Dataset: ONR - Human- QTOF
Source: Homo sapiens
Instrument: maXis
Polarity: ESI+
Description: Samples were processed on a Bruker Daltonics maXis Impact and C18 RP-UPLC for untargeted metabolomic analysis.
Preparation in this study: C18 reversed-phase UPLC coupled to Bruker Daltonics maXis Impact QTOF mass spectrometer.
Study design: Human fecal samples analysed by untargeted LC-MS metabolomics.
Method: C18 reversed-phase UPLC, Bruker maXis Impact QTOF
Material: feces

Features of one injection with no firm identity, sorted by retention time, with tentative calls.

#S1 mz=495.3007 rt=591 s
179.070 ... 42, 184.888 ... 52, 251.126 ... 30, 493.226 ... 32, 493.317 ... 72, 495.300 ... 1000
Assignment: Composition C29H45NaO3P+; not identified further. Another ion of the same compound would help confirm this.

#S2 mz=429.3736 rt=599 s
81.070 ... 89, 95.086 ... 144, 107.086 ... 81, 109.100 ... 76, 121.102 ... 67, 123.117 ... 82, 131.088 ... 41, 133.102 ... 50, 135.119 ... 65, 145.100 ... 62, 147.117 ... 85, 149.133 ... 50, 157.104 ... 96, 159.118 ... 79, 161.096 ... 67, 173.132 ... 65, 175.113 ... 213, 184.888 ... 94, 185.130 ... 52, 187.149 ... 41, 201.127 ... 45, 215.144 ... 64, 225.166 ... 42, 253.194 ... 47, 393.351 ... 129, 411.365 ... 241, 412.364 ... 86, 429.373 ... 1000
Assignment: Tentatively CCC(CCC(C)C1CCC2C3C(=O)C=C4CC(O)CCC4(C)C3CCC12C)C(C)C or a related isomer (C29H48O2, [M+H]+).
Peaks: 429.373 precursor | 411.365 C29H47O+ | 393.351 C29H45+ | 215.144 C15H19O+ | 187.149 C14H19+ | 175.113 C12H15O+ | 161.096 C11H13O+ | 159.118 C12H15+ | 149.133 C11H17+ | 147.117 C11H15+ | 133.102 C10H13+ | 123.117 C9H15+ | 121.102 C9H13+ | 107.086 C8H11+ | 95.086 C7H11+ | 81.070 C6H9+
Structure candidates for C29H48O2 [M+H]+, most likely first: CCC(CCC(C)C1CCC2C3C(=O)C=C4CC(O)CCC4(C)C3CCC12C)C(C)C, p=0.24 | 6alpha-hydroxystigmast-4-en-3-one, CCC(CCC(C)C1CCC2C3CC(O)C4=CC(=O)CCC4(C)C3CCC12C)C(C)C, p=0.10 | CCC(CCC(C)C1CCC2C3C(C=O)=C4CC(O)CCC4(C)C3CCC12C)C(C)C, p=0.05 | not listed, p=0.61

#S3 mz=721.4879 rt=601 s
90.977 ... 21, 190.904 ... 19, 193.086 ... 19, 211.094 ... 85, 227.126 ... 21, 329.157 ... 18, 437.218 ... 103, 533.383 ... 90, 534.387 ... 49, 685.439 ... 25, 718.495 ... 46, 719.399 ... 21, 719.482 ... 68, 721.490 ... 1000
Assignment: Ion formula probably C39H70NaO10+.
Peaks: 721.490 precursor | 437.218 C21H34NaO8+ | 227.126 C10H20NaO4+ | 211.094 C9H16NaO4+

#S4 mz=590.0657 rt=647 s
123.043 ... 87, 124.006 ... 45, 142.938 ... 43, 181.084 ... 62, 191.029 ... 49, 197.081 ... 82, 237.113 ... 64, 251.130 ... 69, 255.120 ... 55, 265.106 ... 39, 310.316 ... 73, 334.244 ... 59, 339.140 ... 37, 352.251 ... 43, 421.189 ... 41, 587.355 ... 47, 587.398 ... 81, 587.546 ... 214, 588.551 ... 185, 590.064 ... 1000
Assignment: Likely inorganic or metal-containing ion. This scan alone may not settle the call.

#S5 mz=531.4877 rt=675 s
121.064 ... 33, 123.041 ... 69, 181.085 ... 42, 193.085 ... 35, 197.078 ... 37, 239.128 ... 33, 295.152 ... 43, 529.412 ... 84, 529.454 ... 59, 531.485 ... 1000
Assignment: Composition C32H64N2NaO2+; not identified further. Another ion of the same compound would help confirm this.

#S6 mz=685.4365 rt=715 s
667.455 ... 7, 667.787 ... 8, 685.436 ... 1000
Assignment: Composition C42H63NaO4P+; not identified further. Another ion of the same compound would help confirm this.

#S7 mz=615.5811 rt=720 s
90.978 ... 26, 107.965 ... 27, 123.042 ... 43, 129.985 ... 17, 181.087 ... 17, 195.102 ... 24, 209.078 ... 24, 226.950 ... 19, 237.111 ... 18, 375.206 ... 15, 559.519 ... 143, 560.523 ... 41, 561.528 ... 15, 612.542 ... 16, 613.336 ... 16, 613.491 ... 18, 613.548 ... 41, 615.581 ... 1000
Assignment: Likely inorganic or metal-containing ion. This scan alone may not settle the call.

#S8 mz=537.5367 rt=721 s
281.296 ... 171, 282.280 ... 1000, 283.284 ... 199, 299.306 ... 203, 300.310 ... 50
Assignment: Tentatively N-[2-(hexadecanoylamino)ethyl]hexadecanamide, CCCCCCCCCCCCCCCC(=O)NCCNC(=O)CCCCCCCCCCCCCCC or a related isomer (C34H68N2O2, [M+H]+). Likely class: Fatty Acyls.
Peaks: 299.306 C18H39N2O+ | 282.280 C18H36NO+ | 281.296 C18H37N2+
Structure candidates for C34H68N2O2 [M+H]+, most likely first: N-[2-(hexadecanoylamino)ethyl]hexadecanamide, CCCCCCCCCCCCCCCC(=O)NCCNC(=O)CCCCCCCCCCCCCCC, p=0.68 | not listed, p=0.32

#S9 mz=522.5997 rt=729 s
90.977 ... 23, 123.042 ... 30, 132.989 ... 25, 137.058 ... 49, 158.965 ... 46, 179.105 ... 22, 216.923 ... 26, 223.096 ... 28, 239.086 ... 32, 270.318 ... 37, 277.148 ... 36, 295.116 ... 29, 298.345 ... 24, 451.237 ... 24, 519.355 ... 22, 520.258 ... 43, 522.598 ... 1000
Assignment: Ion formula probably C36H76N+.

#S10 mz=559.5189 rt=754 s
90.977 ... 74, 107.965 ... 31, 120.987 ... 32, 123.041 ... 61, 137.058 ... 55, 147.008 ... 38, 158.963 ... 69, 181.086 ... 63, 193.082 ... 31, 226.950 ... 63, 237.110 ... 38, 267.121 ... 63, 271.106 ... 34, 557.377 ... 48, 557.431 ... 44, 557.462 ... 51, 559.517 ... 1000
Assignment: Likely inorganic or metal-containing ion. This scan alone may not settle the call.

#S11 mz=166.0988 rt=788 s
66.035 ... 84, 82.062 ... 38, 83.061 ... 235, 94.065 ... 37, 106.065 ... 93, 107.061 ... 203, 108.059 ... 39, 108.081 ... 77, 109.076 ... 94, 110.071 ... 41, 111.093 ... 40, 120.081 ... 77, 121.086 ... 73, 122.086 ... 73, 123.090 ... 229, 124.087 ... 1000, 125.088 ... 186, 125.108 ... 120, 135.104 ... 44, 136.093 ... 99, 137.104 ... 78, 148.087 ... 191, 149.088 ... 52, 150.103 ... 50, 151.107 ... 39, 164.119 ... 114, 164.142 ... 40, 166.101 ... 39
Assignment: C8H12N3O+; most likely C8H11N3O as [M+H]+. No structure assigned.
Peaks: 148.087 C8H10N3+ | 124.087 C6H10N3+ | 111.093 C6H11N2+ | 110.071 C5H8N3+ | 109.076 C6H9N2+ | 108.081 C7H10N+ | 107.061 C6H7N2+ | 106.065 C7H8N+ | 83.061 C4H7N2+ | 66.035 C4H4N+

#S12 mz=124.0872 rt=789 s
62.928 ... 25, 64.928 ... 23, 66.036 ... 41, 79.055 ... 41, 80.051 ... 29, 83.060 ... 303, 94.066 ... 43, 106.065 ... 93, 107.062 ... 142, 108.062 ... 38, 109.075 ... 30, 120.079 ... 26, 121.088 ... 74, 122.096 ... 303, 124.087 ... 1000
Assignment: Composition C6H10N3+; not identified further.

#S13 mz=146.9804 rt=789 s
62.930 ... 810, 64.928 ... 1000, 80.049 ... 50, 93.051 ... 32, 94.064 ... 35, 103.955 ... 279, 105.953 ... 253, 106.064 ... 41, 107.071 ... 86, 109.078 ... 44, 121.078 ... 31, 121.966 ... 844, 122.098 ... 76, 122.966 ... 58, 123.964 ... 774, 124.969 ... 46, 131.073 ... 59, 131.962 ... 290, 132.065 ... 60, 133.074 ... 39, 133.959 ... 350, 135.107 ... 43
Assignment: Likely inorganic or metal-containing ion.

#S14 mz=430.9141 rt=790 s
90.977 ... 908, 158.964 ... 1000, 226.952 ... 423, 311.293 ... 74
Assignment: Likely inorganic or metal-containing ion.

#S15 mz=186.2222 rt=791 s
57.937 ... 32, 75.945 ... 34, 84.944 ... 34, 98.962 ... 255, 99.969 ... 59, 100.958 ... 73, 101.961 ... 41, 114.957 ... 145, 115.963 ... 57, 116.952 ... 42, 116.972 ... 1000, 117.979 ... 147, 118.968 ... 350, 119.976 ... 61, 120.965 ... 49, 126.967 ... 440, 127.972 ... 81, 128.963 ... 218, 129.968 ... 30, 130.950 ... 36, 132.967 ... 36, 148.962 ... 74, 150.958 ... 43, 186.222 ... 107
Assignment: Ion formula probably C12H28N+. The call may need more than this one scan. Some main peaks are unassigned, so the spectrum may be mixed.

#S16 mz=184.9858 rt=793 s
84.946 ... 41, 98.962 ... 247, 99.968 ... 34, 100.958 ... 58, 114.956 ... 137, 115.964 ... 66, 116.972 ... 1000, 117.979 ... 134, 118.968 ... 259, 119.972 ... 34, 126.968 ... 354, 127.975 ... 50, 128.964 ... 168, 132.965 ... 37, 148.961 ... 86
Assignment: Likely inorganic or metal-containing ion.

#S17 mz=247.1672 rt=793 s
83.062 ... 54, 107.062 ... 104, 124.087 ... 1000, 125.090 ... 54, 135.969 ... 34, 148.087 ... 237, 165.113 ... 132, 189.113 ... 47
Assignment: Ion formula probably C12H19N6+.
Peaks: 165.113 C8H13N4+ | 148.087 C8H10N3+ | 124.087 C6H10N3+ | 107.062 C6H7N2+

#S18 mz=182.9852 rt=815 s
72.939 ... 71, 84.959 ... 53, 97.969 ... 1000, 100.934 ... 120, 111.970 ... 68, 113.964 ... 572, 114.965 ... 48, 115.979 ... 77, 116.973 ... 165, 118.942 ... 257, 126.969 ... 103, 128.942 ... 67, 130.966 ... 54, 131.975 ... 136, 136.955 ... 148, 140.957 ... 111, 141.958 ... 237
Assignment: Likely inorganic or metal-containing ion.
